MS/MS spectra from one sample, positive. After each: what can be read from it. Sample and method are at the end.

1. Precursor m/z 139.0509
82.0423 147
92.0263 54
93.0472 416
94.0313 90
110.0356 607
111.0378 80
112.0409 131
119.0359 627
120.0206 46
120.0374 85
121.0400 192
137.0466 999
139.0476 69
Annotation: Tentative composition C6H7N2O2+. This scan alone may not settle the call. Some main peaks are unassigned, so the spectrum may be mixed. Observed at 29 s.

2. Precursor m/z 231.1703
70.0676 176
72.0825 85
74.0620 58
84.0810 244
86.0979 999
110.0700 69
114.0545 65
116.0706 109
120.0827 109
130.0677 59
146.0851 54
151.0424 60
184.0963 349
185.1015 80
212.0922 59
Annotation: Composition C11H23N2O3+; not identified further. This scan alone may not settle the call. Observed at 158 s.

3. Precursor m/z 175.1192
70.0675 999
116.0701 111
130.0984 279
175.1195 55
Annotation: Likely Arginine, NC(N)=NCCCC(N)C(=O)O (C6H14N4O2, [M+H]+). Some main peaks are unassigned, so the spectrum may be mixed. Observed at 16 s.

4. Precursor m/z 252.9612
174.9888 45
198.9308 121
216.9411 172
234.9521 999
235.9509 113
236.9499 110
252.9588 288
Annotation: Likely inorganic or metal-containing ion. Observed at 137 s.

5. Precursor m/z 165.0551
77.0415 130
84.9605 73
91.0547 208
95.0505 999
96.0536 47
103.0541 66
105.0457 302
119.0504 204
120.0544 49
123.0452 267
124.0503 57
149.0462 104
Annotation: Composition C9H9O3+; not identified further. This scan alone may not settle the call. Observed at 35 s.

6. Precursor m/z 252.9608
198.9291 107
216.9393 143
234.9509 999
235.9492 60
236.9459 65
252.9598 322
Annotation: Likely inorganic or metal-containing ion. Observed at 6 s.

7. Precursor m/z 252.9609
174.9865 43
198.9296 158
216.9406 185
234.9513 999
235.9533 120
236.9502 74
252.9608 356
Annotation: Likely inorganic or metal-containing ion. Observed at 103 s.

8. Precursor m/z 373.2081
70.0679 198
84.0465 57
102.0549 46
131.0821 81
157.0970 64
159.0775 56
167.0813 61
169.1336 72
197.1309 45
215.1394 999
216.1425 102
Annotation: Tentative composition C16H29N4O6+. This ion alone may not settle the call. Observed at 163 s.
Peaks:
215.1394 C10H19N2O3+
169.1336 C9H17N2O+
167.0813 C8H11N2O2+
159.0775 C6H11N2O3+
157.0970 C7H13N2O2+
131.0821 C5H11N2O2+
102.0549 C4H8NO2+

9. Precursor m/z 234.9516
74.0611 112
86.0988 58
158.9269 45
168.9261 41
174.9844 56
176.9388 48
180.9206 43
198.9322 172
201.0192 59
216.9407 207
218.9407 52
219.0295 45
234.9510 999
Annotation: Likely inorganic or metal-containing ion. Observed at 115 s.

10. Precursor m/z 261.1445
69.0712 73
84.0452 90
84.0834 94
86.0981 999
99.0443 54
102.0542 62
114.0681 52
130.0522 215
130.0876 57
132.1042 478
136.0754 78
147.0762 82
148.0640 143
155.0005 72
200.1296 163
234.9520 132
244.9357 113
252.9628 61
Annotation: Composition C11H21N2O5+; not identified further. This scan alone may not settle the call. Some main peaks are unassigned, so the spectrum may be mixed. Observed at 42 s.

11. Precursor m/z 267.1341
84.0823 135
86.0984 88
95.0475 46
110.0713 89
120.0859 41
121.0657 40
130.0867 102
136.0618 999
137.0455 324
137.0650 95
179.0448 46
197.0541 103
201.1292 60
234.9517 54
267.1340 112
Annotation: Composition C13H19N2O4+; not identified further. Class: Carboxylic acids and derivatives. This scan alone may not settle the call. Observed at 40 s.
Peaks:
267.1340 C13H19N2O4+ precursor
179.0448 C8H7N2O3+ (C5H12O lost)
136.0618 C4H10NO4+
130.0867 C6H12NO2+
121.0657 C8H9O+
Structure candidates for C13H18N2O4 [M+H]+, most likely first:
CC(=O)NC(CCCCn1ccc(=O)cc1)C(=O)O (in silico) (0.10)
CC(=O)NC(CCCC[n+]1cccc(O)c1)C(=O)[O-] (in silico) (0.03)
not listed (0.87)

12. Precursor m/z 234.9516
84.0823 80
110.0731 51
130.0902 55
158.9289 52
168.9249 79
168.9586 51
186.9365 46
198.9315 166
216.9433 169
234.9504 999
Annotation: Likely inorganic or metal-containing ion. Observed at 52 s.

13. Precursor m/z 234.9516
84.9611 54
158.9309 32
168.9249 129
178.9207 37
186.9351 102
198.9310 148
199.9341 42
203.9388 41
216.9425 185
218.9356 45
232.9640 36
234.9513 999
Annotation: Likely inorganic or metal-containing ion. Observed at 4 s.

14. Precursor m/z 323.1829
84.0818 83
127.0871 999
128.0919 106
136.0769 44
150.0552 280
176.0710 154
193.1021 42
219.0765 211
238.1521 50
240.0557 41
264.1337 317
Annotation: Tentative composition C14H23N6O3+. Observed at 69 s.
Peaks:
264.1337 C11H16N6O2+•
219.0765 C11H11N2O3+
176.0710 C10H10NO2+
150.0552 C8H8NO2+
136.0769 C8H10NO+
127.0871 C6H11N2O+
84.0818 C5H10N+

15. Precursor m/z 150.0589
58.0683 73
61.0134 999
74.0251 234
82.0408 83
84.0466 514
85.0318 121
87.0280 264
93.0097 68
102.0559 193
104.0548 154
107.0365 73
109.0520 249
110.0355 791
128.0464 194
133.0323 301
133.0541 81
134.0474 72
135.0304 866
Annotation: Composition C5H12NO2S+; not identified further. Some main peaks are unassigned, so the spectrum may be mixed. Observed at 24 s.

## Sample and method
Sample origin: Mus musculus
MS platform: maXis
Preparation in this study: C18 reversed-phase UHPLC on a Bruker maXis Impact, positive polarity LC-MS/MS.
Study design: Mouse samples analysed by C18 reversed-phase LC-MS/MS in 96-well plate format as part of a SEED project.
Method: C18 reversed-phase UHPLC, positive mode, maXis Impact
Project: SEED - select analysis files
Keywords: SEED
Accession: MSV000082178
